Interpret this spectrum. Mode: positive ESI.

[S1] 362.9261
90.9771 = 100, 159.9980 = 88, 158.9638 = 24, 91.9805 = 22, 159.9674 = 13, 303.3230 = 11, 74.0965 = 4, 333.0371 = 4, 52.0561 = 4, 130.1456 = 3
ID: Likely inorganic or metal-containing ion. (p = 0.80). Observed at 802 s.

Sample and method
Mass spectrometer: Q Exactive HF
Preparation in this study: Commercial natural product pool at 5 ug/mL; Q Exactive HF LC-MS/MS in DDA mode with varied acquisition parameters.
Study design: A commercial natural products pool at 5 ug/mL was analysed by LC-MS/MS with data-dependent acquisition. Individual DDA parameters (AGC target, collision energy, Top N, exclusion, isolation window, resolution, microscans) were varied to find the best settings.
Dose: 5 ug/mL
Material: commercial natural products pool
Method: DDA, isotope exclusion off
Title: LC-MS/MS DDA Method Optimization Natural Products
Tags: Natural compounds, Parameters, DDA
